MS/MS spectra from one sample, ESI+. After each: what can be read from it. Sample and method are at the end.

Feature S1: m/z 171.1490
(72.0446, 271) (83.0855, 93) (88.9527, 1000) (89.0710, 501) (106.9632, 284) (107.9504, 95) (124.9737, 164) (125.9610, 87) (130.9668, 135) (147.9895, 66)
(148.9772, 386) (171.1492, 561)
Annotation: Ion formula C9H19N2O+; adduct and structure open. This scan alone may not settle the call. Much of the strong signal is not assigned to this ion. tR 6.0 min.

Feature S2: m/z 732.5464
(57.0340, 107)(C3H5O+) (59.0496, 1000)(C3H7O+) (117.0910, 413)(C6H13O2+) (175.1327, 175)(C9H19O3+) (184.0732, 275)(C9H12O4+•) (233.1730, 47)
Annotation: [M+NH4]+ of C36H74O13, probably PPG (12), CC(O)COC(C)COC(C)COC(C)COC(C)COC(C)COC(C)COC(C)COC(C)COC(C)COC(C)COC(C)CO. tR 5.9 min.
Candidates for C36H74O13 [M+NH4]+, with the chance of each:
0.78 PPG (12), CC(O)COC(C)COC(C)COC(C)COC(C)COC(C)COC(C)COC(C)COC(C)COC(C)COC(C)COC(C)CO
0.22 other

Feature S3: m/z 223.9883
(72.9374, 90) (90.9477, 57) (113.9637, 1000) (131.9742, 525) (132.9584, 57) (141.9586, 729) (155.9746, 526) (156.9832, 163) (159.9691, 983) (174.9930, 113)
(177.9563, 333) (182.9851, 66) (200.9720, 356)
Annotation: Reads as inorganic or metal-containing ion. tR 5.8 min.

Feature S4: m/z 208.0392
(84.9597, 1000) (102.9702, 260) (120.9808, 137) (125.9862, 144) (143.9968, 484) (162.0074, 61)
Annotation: Likely calcium adduct ion: CaC7H10N3O2+. tR 5.8 min.

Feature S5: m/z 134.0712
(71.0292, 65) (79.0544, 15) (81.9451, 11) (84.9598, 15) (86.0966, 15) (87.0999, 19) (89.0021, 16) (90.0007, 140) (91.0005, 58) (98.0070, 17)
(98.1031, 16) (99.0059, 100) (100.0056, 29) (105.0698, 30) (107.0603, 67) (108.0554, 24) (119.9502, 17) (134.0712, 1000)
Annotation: Ion C7H8N3+, likely [M+H]+ of C7H7N3; structure open. tR 5.8 min.

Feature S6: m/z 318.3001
(56.0499, 42)(C3H6N+) (57.0702, 22)(C4H9+) (71.0859, 21)(C5H11+) (74.0602, 35)(C3H8NO+) (88.0757, 111)(C4H10NO+) (106.9092, 17) (109.0506, 18) (111.0216, 24) (118.0864, 19)(C5H12NO2+) (122.0810, 40)(C4H12NO3+ (C14H28 lost))
(242.8594, 21) (262.8483, 21) (270.2785, 384)(C17H36NO+ (CH4O2 lost)) (301.1053, 18) (318.3001, 1000)(C18H40NO3+ precursor)
Annotation: [M+H]+ of C18H39NO3; a weak lead is N,N-bis(2-hydroxyethyl)tetradecan-1-amine oxide, CCCCCCCCCCCCCC[N+]([O-])(CCO)CCO or something close to it. tR 5.7 min.
Candidates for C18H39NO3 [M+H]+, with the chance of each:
0.66 N,N-bis(2-hydroxyethyl)tetradecan-1-amine oxide, CCCCCCCCCCCCCC[N+]([O-])(CCO)CCO
0.34 other

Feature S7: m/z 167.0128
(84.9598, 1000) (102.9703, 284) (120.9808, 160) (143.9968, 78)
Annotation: Reads as inorganic or metal-containing ion. tR 6.0 min.

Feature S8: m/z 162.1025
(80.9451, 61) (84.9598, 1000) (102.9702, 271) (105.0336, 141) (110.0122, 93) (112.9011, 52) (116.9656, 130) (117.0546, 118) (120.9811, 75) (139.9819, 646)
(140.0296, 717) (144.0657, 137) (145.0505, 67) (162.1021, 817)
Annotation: Reads as inorganic or metal-containing ion. This scan alone may not settle the call. tR 5.6 min.

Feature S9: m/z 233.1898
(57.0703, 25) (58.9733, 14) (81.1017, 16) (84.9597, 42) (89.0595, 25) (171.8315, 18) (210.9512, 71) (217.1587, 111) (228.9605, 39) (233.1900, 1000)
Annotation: Tentative composition C16H25O+. This scan alone may not settle the call. tR 5.8 min.

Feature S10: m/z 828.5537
(57.0704, 48)(C4H9+) (67.0546, 74)(C5H7+) (70.0654, 161)(C4H8N+) (71.0857, 40)(C5H11+) (72.0809, 66)(C4H10N+) (81.0701, 45)(C6H9+) (84.0445, 139)(C4H6NO+) (84.0808, 137)(C5H10N+) (86.0964, 899)(C5H12N+) (91.0541, 58)(C7H7+)
(95.0856, 48)(C7H11+) (146.9816, 1000)(C2H5NaO4P+) (645.4865, 389)
Annotation: Ion C46H80NNaO8P+, likely [M+Na]+ of C46H80NO8P; structure open. Class: Glycerophospholipids. tR 5.7 min.

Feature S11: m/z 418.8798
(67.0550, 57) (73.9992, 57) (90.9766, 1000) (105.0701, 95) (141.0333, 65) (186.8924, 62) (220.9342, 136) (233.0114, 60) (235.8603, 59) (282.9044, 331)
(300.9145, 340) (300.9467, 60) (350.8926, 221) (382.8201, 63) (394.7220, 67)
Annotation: Reads as inorganic or metal-containing ion. tR 5.6 min.

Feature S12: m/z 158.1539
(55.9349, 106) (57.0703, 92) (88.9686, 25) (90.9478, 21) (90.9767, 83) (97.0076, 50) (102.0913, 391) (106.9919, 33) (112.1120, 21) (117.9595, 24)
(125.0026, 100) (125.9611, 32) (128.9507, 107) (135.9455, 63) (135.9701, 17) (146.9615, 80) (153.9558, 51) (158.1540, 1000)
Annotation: Ion C9H20NO+, likely [M+H]+ of C9H19NO; structure open. tR 5.9 min.

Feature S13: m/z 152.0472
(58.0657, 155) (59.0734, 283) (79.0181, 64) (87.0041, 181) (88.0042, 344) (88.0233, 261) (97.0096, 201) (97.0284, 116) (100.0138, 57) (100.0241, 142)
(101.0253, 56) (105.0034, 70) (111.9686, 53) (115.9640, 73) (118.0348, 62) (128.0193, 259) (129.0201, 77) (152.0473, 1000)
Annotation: Unassigned. tR 6.0 min.

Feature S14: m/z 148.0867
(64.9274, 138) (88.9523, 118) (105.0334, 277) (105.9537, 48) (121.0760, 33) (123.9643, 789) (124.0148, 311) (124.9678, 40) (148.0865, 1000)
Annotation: Tentative composition C8H10N3+. This scan alone may not settle the call. tR 5.6 min.

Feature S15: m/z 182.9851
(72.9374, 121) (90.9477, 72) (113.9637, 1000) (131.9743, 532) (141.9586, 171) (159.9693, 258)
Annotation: Reads as inorganic or metal-containing ion. tR 5.9 min.

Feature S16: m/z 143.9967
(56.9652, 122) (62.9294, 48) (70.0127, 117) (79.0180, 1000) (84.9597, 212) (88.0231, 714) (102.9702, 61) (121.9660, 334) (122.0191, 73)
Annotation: Reads as inorganic or metal-containing ion. This scan alone may not settle the call. tR 5.6 min.

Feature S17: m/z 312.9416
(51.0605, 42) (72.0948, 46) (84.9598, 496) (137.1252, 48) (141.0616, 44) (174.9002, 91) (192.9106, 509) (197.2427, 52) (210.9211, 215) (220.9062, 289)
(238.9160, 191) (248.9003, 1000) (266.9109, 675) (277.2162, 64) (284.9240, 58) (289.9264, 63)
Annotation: Reads as inorganic or metal-containing ion. tR 5.9 min.

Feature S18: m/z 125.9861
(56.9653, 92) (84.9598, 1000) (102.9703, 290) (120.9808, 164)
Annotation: Likely calcium adduct ion: CaC3H4NO2+. tR 5.9 min.

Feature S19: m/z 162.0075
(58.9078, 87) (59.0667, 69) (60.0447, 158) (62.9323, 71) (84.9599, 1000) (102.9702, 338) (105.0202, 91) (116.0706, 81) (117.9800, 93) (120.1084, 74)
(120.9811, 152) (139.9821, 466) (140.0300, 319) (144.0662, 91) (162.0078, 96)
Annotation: Reads as inorganic or metal-containing ion. tR 5.9 min.

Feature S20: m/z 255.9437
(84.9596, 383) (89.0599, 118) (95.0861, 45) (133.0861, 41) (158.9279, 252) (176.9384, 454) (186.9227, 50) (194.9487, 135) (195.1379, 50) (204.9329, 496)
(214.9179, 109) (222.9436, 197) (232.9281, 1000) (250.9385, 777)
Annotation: Reads as inorganic or metal-containing ion. tR 5.7 min.

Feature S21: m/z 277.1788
(57.0704, 513)(C4H9+) (147.0441, 769)(C9H7O2+ (C8H18O lost)) (165.0547, 1000)(C9H9O3+ (C8H16 lost)) (166.0584, 40) (203.1066, 193)(C13H15O2+ (C4H10O lost)) (213.9226, 149) (221.1170, 483)(C13H17O3+ (C4H8 lost)) (277.1785, 49)(C17H25O3+ precursor)
Annotation: Tentatively 3,5-Di-tert-butyl-4-hydroxycinnamic acid, (E)-, CC(C)(C)c1cc(C=CC(=O)O)cc(C(C)(C)C)c1O (C17H24O3, [M+H]+). Class: Cinnamic acids and derivatives. tR 6.0 min.
Candidates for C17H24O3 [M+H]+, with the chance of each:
0.54 3,5-Di-tert-butyl-4-hydroxycinnamic acid, (E)-, CC(C)(C)c1cc(C=CC(=O)O)cc(C(C)(C)C)c1O
0.04 6,8-ditert-butyl-2-hydroxy-2,3-dihydrochromen-4-one, CC(C)(C)c1cc2c(c(C(C)(C)C)c1)OC(O)CC2=O
0.42 other

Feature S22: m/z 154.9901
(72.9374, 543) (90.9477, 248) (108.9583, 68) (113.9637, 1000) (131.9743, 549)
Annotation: Reads as inorganic or metal-containing ion. tR 5.8 min.

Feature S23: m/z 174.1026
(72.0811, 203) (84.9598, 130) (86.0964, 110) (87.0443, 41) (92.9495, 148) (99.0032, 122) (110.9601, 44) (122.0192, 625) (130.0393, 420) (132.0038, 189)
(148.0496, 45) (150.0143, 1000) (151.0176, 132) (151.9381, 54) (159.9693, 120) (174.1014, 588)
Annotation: Tentative composition C10H12N3+. This spectrum alone may not be enough to confirm it. Much of the strong signal is not assigned to this ion. tR 6.0 min.

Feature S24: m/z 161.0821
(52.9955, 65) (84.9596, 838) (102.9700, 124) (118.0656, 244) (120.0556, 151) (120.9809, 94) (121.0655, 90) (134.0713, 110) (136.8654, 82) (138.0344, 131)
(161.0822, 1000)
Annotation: Ion C8H9N4+, likely [M+H]+ of C8H8N4; structure open. tR 5.8 min.

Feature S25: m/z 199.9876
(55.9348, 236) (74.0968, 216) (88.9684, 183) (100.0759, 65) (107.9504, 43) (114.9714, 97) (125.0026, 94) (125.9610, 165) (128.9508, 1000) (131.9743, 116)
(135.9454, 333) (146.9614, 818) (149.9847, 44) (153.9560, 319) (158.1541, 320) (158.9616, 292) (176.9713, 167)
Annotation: Reads as inorganic or metal-containing ion. tR 5.9 min.

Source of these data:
Sample metadata: blank injection
